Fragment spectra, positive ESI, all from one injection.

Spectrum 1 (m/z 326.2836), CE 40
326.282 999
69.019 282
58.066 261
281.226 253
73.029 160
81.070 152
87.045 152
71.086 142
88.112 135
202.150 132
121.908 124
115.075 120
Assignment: Best ion formula, uncertain: C21H37NNa+. This ion alone may not settle the call. The spectrum may be mixed. RT = 0.9 min

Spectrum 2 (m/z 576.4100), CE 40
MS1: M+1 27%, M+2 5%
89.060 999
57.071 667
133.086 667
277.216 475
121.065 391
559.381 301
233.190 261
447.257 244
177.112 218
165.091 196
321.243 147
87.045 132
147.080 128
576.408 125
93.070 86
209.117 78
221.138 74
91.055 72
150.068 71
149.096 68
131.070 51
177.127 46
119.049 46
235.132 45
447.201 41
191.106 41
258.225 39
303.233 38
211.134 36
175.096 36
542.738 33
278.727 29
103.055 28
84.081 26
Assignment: Tentatively Anapoe-X-114, CC(C)(C)CC(C)(C)c1ccc(OCCOCCOCCOCCOCCOCCOCCOCCO)cc1 (C30H54O9, [M+NH4]+). RT = 0.9 min.
Possible structures for C30H54O9 [M+NH4]+ (probability): 54% Anapoe-X-114, CC(C)(C)CC(C)(C)c1ccc(OCCOCCOCCOCCOCCOCCOCCOCCO)cc1 | 11% CCCCCCCCc1ccc(OCCOCCOCCOCCOCCOCCOCCOCCO)cc1 | 35% not listed
Peak assignments: m/z 576.408 C30H58NO9+ (precursor) | m/z 277.216 C18H29O2+ | m/z 235.132 C14H19O3+ | m/z 233.190 C16H25O+ | m/z 221.138 C10H21O5+ | m/z 209.117 C12H17O3+ | m/z 177.112 C8H17O4+ | m/z 165.091 C10H13O2+ | m/z 149.096 C10H13O+ | m/z 147.080 C10H11O+ | m/z 133.086 C6H13O3+ | m/z 131.070 C6H11O3+ | m/z 121.065 C8H9O+ | m/z 119.049 C8H7O+ | m/z 93.070 C7H9+ | m/z 91.055 C7H7+ | m/z 89.060 C4H9O2+ | m/z 87.045 C4H7O2+ | m/z 57.071 C4H9+

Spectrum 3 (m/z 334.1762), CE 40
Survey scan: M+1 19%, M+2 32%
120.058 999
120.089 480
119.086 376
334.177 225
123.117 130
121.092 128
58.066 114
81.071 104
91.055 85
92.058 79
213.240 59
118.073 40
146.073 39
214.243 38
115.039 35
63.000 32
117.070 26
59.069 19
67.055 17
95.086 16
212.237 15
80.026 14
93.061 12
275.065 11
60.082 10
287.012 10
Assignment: Candidate ion formulas, none certain: C17H24N3O4+ 0.52. If right, neutral C17H23N3O4, [M+H]+. If C17H24N3O4+: fragment formulas: 123.117 C9H15+, 119.086 C9H11+, 91.055 C7H7+, 81.071 C6H9+, 58.066 C3H8N+. RT = 0.9 min

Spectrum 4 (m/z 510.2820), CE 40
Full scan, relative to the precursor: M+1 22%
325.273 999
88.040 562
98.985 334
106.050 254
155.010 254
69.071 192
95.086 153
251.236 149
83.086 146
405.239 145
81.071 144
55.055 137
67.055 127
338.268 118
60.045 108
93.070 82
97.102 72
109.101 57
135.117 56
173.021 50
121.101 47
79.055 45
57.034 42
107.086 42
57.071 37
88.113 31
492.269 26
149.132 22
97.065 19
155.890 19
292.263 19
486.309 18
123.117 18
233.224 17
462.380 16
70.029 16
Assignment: Probably LPS 17:1, C23H44NO9P, as [M+H]+. RT = 1.0 min.
Peak assignments: m/z 405.239 C20H38O6P+ (loss of C3H7NO3) | m/z 338.268 C20H36NO3+ (loss of C3H9O6P) | m/z 325.273 C20H37O3+ (loss of C3H8NO6P) | m/z 173.021 C3H10O6P+ | m/z 155.010 C3H8O5P+ | m/z 135.117 C10H15+ | m/z 121.101 C9H13+ | m/z 109.101 C8H13+ | m/z 107.086 C8H11+ | m/z 106.050 C3H8NO3+ | m/z 98.985 H4O4P+ | m/z 97.102 C7H13+ | m/z 95.086 C7H11+ | m/z 93.070 C7H9+ | m/z 88.040 C3H6NO2+ | m/z 83.086 C6H11+ | m/z 81.071 C6H9+ | m/z 79.055 C6H7+ | m/z 69.071 C5H9+ | m/z 67.055 C5H7+ | m/z 60.045 C2H6NO+ | m/z 57.034 C3H5O+ | m/z 55.055 C4H7+

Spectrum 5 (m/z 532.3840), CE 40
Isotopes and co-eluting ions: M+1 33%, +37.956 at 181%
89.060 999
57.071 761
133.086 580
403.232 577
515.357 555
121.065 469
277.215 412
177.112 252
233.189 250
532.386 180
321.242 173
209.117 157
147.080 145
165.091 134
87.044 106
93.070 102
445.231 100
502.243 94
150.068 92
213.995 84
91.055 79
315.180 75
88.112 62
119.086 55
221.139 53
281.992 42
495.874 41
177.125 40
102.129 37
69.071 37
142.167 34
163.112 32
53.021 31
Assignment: [M+NH4]+ of C28H50O8, probably CC(C)(C)CC(C)(C)c1ccc(OCCOCCOCCOCCOCCOCCOCCO)cc1. RT = 1.0 min.
Possible structures for C28H50O8 [M+NH4]+ (probability): 74% CC(C)(C)CC(C)(C)c1ccc(OCCOCCOCCOCCOCCOCCOCCO)cc1 | 26% not listed
Peak assignments: m/z 532.386 C28H54NO8+ (precursor) | m/z 515.357 C28H51O8+ (loss of NH3) | m/z 403.232 C20H35O8+ (loss of C8H19N) | m/z 315.180 C16H27O6+ | m/z 209.117 C12H17O3+ | m/z 165.091 C10H13O2+ | m/z 147.080 C10H11O+ | m/z 121.065 C8H9O+ | m/z 119.086 C9H11+ | m/z 93.070 C7H9+ | m/z 91.055 C7H7+ | m/z 87.044 C4H7O2+ | m/z 57.071 C4H9+

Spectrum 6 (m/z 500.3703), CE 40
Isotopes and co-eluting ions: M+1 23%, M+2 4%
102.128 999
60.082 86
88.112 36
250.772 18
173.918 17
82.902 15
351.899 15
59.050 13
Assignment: Candidate ion formulas, none certain: C31H50NO4+ 0.31; C26H50N3O6+ 0.11. Low-mass fragments fit 102.128 C6H16N+, 60.082 C3H10N+. RT = 1.0 min

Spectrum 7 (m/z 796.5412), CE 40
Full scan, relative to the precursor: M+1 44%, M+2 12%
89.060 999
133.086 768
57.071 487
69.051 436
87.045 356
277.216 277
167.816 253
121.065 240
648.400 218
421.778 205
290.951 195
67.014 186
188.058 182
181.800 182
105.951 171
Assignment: Ion C40H78NO14+, likely [M+NH4]+ of C40H74O14; structure open. This scan alone may not settle the call. RT = 0.9 min.
Possible structures for C40H74O14 [M+NH4]+ (probability): 39% Triton X-100.13, CC(C)(C)CC(C)(C)c1ccc(OCCOCCOCCOCCOCCOCCOCCOCCOCCOCCOCCOCCOCCO)cc1 | 16% CCCCCCCCc1ccc(OCCOCCOCCOCCOCCOCCOCCOCCOCCOCCOCCOCCOCCO)cc1 | 45% not listed
Peak assignments: m/z 277.216 C18H29O2+ | m/z 133.086 C6H13O3+ | m/z 121.065 C8H9O+ | m/z 89.060 C4H9O2+ | m/z 87.045 C4H7O2+ | m/z 57.071 C4H9+

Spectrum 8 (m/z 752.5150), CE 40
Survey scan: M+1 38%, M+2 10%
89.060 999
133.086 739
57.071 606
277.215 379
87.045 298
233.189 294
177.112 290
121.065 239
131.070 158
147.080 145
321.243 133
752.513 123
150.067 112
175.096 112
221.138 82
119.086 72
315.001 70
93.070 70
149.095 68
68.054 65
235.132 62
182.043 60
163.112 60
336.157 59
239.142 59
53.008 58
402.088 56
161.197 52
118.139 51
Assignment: [M+NH4]+ of C38H70O13, probably CC(C)(C)CC(C)(C)c1ccc(OCCOCCOCCOCCOCCOCCOCCOCCOCCOCCOCCOCCO)cc1. RT = 0.9 min.
Possible structures for C38H70O13 [M+NH4]+ (probability): 73% CC(C)(C)CC(C)(C)c1ccc(OCCOCCOCCOCCOCCOCCOCCOCCOCCOCCOCCOCCO)cc1 | 4% CCCCCCCCc1ccc(OCCOCCOCCOCCOCCOCCOCCOCCOCCOCCOCCOCCO)cc1 | 23% not listed
Peak assignments: m/z 752.513 C38H74NO13+ (precursor) | m/z 321.243 C20H33O3+ | m/z 221.138 C10H21O5+ | m/z 177.112 C8H17O4+ | m/z 175.096 C8H15O4+ | m/z 163.112 C11H15O+ | m/z 150.067 C9H10O2+• | m/z 147.080 C10H11O+ | m/z 133.086 C6H13O3+ | m/z 131.070 C6H11O3+ | m/z 121.065 C8H9O+ | m/z 119.086 C9H11+ | m/z 93.070 C7H9+ | m/z 89.060 C4H9O2+ | m/z 87.045 C4H7O2+ | m/z 57.071 C4H9+

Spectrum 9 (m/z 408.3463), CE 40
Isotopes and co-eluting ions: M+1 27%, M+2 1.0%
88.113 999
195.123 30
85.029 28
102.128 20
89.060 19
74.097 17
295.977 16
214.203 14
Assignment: Best ion formula, uncertain: C25H46NO3+. This scan alone may not settle the call. RT = 0.9 min.
Peak assignments: m/z 88.113 C5H14N+

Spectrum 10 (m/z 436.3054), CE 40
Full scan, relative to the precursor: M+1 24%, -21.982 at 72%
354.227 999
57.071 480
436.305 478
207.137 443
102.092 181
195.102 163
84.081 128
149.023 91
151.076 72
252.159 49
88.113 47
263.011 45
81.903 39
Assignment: Low-mass fragments fit 102.092 C5H12NO+, 84.081 C5H10N+, 57.071 C4H9+. RT = 0.9 min

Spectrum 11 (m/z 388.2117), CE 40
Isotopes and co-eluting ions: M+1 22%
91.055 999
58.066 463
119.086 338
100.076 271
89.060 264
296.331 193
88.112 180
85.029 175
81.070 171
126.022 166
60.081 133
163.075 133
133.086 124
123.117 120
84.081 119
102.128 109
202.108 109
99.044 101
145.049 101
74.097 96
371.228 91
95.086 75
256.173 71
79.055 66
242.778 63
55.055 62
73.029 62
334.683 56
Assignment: Best ion formula, uncertain: C22H30NO5+. The call may need more than this one scan. RT = 0.9 min.
Peak assignments: m/z 202.108 C9H16NO4+ (loss of C13H14O) | m/z 163.075 C10H11O2+ | m/z 145.049 C6H9O4+ | m/z 123.117 C9H15+ | m/z 119.086 C9H11+ | m/z 99.044 C5H7O2+ | m/z 95.086 C7H11+ | m/z 91.055 C7H7+ | m/z 85.029 C4H5O2+ | m/z 81.070 C6H9+ | m/z 79.055 C6H7+ | m/z 73.029 C3H5O2+ | m/z 55.055 C4H7+

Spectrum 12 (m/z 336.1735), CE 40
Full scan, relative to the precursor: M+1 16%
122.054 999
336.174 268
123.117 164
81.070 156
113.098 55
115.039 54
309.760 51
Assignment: Low-mass fragments fit 123.117 C9H15+, 115.039 C5H7O3+, 81.070 C6H9+. RT = 0.9 min

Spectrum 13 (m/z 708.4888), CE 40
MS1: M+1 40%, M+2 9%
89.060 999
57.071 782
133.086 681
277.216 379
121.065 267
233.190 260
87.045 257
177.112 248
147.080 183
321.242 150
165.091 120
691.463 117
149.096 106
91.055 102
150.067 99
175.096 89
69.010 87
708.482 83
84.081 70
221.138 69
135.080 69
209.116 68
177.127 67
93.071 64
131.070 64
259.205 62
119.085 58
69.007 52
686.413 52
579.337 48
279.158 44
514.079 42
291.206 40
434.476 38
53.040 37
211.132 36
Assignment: [M+NH4]+ of C36H66O12, probably Octoxynol-11, CC(C)(C)CC(C)(C)c1ccc(OCCOCCOCCOCCOCCOCCOCCOCCOCCOCCOCCO)cc1. RT = 0.9 min.
Possible structures for C36H66O12 [M+NH4]+ (probability): 73% Octoxynol-11, CC(C)(C)CC(C)(C)c1ccc(OCCOCCOCCOCCOCCOCCOCCOCCOCCOCCOCCO)cc1 | 3% CCCCCCCCc1ccc(OCCOCCOCCOCCOCCOCCOCCOCCOCCOCCOCCO)cc1 | 24% not listed
Peak assignments: m/z 691.463 C36H67O12+ (loss of NH3) | m/z 579.337 C28H51O12+ (loss of C8H19N) | m/z 321.242 C20H33O3+ | m/z 277.216 C18H29O2+ | m/z 233.190 C16H25O+ | m/z 221.138 C10H21O5+ | m/z 177.112 C8H17O4+ | m/z 175.096 C8H15O4+ | m/z 165.091 C10H13O2+ | m/z 149.096 C10H13O+ | m/z 147.080 C10H11O+ | m/z 135.080 C9H11O+ | m/z 133.086 C6H13O3+ | m/z 131.070 C6H11O3+ | m/z 121.065 C8H9O+ | m/z 119.085 C9H11+ | m/z 93.071 C7H9+ | m/z 91.055 C7H7+ | m/z 89.060 C4H9O2+ | m/z 87.045 C4H7O2+ | m/z 57.071 C4H9+

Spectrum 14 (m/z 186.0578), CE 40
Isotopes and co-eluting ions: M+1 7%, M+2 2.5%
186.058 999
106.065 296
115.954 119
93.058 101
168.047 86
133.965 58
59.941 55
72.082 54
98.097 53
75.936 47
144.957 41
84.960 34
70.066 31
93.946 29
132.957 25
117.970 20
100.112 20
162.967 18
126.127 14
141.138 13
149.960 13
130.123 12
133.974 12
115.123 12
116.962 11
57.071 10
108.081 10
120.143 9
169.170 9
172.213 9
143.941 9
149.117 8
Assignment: Best ion formula, uncertain: C8H12NO2S+. The call may need more than this one scan. RT = 1.0 min.
Peak assignments: m/z 186.058 C8H12NO2S+ (precursor) | m/z 168.047 C8H10NOS+ (loss of H2O) | m/z 106.065 C7H8N+ (loss of CH4O2S) | m/z 98.097 C6H12N+ (loss of C2O2S) | m/z 93.058 C6H7N+• | m/z 72.082 C4H10N+ (loss of C4H2O2S) | m/z 70.066 C4H8N+ (loss of C4H4O2S)

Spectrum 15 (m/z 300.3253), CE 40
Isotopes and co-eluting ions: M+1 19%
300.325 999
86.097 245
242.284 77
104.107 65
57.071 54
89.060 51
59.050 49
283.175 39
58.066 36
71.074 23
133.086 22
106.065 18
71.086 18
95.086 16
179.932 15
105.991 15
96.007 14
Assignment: Best ion formula, uncertain: C19H42NO+. RT = 1.0 min.
Peak assignments: m/z 300.325 C19H42NO+ (precursor) | m/z 242.284 C16H36N+ (loss of C3H6O) | m/z 104.107 C5H14NO+ (loss of C14H28) | m/z 95.086 C7H11+ | m/z 86.097 C5H12N+ | m/z 71.086 C5H11+ | m/z 59.050 C3H7O+ | m/z 58.066 C3H8N+ | m/z 57.071 C4H9+

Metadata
Species: Mus musculus
Mass spectrometer: Thermo Q Exactive Plus Orbitrap
Material: heart
Genotype: Fgf21 floxed control (wild type)
Time: 2 weeks post-surgery
Treatment: sham surgery (control)
Method: positive ion mode, reversed phase C18
Sample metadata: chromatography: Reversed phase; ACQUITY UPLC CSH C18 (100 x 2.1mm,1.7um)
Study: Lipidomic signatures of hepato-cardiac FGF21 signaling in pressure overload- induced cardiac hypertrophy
